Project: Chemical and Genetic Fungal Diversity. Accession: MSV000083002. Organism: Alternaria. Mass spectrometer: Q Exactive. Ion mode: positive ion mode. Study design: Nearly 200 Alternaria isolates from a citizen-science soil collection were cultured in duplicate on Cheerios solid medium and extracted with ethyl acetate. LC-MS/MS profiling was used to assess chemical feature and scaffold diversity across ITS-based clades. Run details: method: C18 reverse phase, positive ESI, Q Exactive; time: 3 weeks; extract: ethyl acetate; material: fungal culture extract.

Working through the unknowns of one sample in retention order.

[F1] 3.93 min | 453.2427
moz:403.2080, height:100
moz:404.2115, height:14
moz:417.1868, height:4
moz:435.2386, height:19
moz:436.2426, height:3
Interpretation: Ion formula probably C22H38NaO8+. Estimated probability 0.51.

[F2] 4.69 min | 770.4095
moz:210.0369, height:9
moz:354.1665, height:54, label:C18H26O7+•
moz:355.1700, height:8
moz:403.2081, height:2
moz:419.2045, height:2
moz:437.2146, height:3
moz:439.2303, height:100, label:C23H35O8+
moz:440.2334, height:22
moz:441.2368, height:3
Interpretation: Ion formula probably C42H60NO12+. This ion alone may not settle the call. Estimated probability 0.62.

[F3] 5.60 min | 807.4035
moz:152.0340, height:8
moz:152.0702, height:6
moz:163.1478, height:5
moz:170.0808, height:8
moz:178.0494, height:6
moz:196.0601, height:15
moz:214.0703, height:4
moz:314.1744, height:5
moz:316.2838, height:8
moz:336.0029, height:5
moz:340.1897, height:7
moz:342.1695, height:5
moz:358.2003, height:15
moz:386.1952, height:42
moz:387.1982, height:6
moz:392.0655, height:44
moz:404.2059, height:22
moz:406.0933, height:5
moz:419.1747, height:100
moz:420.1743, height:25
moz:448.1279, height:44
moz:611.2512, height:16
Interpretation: By mass alone: 170.0808 C8H12NO3+, 152.0702 C8H10NO2+.
